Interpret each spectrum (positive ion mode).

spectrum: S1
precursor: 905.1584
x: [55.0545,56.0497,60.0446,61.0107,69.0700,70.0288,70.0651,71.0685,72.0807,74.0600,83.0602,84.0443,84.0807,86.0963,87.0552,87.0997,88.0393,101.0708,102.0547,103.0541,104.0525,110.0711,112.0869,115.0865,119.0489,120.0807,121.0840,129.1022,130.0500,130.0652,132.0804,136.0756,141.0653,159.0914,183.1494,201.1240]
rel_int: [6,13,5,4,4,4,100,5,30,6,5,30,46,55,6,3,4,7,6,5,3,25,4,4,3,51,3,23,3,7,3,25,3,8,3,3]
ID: By mass alone: 120.0807 C8H10N+, 86.0963 C5H12N+, 70.0651 C4H8N+. No formula scored well. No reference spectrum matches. Retention time: 5.4 min.

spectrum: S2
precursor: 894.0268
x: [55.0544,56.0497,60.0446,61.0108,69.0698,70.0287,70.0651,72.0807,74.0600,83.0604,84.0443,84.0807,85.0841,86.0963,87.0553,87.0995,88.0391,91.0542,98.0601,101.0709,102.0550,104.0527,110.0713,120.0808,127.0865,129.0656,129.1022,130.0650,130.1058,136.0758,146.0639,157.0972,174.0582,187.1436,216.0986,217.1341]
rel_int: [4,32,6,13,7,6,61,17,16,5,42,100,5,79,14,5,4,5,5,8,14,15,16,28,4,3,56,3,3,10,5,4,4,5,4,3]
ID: By mass alone: 86.0963 C5H12N+, 84.0807 C5H10N+, 70.0651 C4H8N+. No formula scored well. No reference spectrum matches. Retention time: 5.4 min.

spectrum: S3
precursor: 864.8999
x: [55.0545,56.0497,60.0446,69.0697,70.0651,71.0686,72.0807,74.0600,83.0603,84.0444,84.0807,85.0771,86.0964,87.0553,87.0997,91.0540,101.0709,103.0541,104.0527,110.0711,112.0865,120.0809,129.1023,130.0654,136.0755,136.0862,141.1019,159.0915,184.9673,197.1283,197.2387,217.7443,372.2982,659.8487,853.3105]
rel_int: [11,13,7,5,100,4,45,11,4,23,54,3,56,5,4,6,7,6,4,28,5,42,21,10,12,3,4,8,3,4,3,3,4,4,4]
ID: By mass alone: 86.0964 C5H12N+, 84.0807 C5H10N+, 70.0651 C4H8N+. No formula scored well. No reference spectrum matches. Retention time: 5.4 min.

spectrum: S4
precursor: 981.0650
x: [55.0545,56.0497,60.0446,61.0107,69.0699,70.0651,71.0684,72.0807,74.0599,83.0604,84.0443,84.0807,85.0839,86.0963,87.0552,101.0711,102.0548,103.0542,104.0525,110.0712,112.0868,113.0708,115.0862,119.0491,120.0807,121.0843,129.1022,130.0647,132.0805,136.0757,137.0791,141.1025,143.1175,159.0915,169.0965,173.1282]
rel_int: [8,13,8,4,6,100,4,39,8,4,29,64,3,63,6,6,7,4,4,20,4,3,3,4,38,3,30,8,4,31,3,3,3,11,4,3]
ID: By mass alone: 86.0963 C5H12N+, 84.0807 C5H10N+, 70.0651 C4H8N+. No formula scored well. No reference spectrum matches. Retention time: 5.4 min.

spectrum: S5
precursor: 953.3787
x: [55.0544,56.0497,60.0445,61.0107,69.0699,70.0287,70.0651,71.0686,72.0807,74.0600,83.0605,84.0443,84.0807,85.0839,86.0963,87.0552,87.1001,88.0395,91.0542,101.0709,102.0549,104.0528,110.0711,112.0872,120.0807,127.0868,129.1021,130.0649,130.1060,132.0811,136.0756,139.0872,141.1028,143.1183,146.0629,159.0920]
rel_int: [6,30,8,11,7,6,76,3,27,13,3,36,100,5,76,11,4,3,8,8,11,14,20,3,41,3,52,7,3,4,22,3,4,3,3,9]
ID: By mass alone: 86.0963 C5H12N+, 84.0807 C5H10N+, 70.0651 C4H8N+. No formula scored well. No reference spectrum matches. Retention time: 5.4 min.

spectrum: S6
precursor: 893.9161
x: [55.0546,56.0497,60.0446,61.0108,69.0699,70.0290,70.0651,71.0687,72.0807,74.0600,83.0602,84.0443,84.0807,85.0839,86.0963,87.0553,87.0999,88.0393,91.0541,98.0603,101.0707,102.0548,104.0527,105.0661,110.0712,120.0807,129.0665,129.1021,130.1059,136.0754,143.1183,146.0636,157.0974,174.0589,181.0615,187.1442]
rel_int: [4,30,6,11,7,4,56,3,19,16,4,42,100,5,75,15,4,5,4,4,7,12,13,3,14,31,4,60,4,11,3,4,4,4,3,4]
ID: By mass alone: 129.1021 C6H13N2O+, 86.0963 C5H12N+, 84.0807 C5H10N+. No formula scored well. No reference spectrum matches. Retention time: 5.4 min.

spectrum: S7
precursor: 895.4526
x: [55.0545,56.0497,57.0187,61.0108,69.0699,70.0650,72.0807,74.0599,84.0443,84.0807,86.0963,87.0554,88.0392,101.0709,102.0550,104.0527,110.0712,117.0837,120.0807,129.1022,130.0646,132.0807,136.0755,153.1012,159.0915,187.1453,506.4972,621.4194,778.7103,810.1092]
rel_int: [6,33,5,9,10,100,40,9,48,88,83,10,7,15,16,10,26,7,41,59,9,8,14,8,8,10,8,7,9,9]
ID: By mass alone: 86.0963 C5H12N+, 84.0807 C5H10N+, 70.0650 C4H8N+. No formula scored well. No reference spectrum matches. Retention time: 5.4 min.

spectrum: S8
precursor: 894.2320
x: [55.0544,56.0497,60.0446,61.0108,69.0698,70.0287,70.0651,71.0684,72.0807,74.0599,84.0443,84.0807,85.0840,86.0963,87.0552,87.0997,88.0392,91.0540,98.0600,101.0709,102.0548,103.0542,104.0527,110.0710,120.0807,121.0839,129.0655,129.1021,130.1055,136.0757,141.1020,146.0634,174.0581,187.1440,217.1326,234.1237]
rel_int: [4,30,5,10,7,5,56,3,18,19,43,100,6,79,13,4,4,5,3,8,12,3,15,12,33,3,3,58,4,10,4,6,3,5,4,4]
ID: By mass alone: 129.1021 C6H13N2O+, 86.0963 C5H12N+, 84.0807 C5H10N+. No formula scored well. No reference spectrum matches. Retention time: 5.4 min.

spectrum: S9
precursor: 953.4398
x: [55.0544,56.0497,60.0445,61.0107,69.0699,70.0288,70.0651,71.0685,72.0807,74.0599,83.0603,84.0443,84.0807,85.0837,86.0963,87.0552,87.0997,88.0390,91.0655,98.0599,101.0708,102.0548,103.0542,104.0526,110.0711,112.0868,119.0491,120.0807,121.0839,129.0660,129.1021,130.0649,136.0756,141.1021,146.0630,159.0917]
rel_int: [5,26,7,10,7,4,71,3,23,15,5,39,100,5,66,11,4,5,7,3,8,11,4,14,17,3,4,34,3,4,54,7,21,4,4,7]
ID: By mass alone: 86.0963 C5H12N+, 84.0807 C5H10N+, 70.0651 C4H8N+. No formula scored well. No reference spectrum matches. Retention time: 5.4 min.

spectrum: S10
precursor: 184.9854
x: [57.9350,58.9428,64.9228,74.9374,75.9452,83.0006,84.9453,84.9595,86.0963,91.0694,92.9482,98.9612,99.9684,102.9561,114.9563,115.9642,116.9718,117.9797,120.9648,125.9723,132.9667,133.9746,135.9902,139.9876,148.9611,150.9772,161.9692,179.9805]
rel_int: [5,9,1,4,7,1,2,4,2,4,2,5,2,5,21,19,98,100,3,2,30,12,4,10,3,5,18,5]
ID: Reads as inorganic or metal-containing ion. Estimated probability 0.80. Retention time: 5.4 min.

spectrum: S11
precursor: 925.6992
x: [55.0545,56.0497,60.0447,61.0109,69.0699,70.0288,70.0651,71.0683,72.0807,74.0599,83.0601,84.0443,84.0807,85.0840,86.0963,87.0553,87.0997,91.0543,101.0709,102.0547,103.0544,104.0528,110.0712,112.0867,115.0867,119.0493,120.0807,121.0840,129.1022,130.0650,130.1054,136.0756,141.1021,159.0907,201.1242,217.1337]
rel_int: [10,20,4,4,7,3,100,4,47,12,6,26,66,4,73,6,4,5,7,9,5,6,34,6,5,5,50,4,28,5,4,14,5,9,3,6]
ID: By mass alone: 86.0963 C5H12N+, 84.0807 C5H10N+, 70.0651 C4H8N+. No formula scored well. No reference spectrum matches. Retention time: 5.4 min.

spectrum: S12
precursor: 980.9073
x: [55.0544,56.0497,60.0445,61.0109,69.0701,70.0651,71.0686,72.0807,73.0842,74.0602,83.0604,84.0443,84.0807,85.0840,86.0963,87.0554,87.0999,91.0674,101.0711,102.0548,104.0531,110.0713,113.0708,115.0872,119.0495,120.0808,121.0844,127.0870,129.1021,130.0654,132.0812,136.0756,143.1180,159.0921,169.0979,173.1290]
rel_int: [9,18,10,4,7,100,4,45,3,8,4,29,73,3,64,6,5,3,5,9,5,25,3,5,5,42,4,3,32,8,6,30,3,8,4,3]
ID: By mass alone: 86.0963 C5H12N+, 84.0807 C5H10N+, 70.0651 C4H8N+. No formula scored well. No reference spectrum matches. Retention time: 5.4 min.

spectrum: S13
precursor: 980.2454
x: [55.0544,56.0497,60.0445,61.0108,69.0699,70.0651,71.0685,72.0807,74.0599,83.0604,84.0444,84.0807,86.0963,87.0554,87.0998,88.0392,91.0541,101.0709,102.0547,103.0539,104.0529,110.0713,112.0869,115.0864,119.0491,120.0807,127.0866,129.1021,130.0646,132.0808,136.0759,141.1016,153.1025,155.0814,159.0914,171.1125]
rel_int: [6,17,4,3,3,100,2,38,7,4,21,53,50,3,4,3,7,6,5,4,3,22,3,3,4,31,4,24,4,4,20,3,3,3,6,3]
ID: By mass alone: 86.0963 C5H12N+, 84.0807 C5H10N+, 70.0651 C4H8N+. No formula scored well. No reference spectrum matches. Retention time: 5.4 min.

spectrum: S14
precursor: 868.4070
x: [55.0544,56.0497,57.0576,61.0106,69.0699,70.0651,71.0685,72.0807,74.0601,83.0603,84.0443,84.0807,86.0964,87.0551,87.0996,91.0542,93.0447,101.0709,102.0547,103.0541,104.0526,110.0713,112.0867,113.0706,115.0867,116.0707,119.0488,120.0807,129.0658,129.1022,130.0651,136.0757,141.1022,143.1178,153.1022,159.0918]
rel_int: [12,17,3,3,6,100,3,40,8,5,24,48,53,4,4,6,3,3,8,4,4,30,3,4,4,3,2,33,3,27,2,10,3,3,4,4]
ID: By mass alone: 86.0964 C5H12N+, 84.0807 C5H10N+, 70.0651 C4H8N+. No formula scored well. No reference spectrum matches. Retention time: 5.4 min.

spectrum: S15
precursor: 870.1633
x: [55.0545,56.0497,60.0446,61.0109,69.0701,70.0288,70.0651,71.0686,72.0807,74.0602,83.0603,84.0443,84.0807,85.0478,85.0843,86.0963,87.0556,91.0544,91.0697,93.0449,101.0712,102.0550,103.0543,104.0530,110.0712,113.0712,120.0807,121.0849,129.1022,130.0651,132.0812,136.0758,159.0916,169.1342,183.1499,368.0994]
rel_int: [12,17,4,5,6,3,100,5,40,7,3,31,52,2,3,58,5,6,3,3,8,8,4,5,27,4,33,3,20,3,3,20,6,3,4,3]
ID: By mass alone: 86.0963 C5H12N+, 84.0807 C5H10N+, 70.0651 C4H8N+. No formula scored well. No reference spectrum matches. Retention time: 5.4 min.

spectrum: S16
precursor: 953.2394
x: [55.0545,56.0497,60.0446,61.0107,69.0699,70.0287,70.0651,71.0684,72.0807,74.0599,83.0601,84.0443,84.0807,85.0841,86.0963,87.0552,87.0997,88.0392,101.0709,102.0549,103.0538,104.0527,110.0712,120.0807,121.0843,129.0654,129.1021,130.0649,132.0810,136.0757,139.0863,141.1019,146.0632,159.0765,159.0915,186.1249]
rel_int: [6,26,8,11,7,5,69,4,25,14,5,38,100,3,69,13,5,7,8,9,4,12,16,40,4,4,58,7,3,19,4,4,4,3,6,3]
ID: By mass alone: 86.0963 C5H12N+, 84.0807 C5H10N+, 70.0651 C4H8N+. No formula scored well. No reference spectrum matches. Retention time: 5.4 min.

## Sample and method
Organism or sample type: Mus musculus
MS platform: Q Exactive
Genotype: wild type
Extract: 70% methanol
Material: liver
Study: BAAT knockout mouse metabolome
Accession: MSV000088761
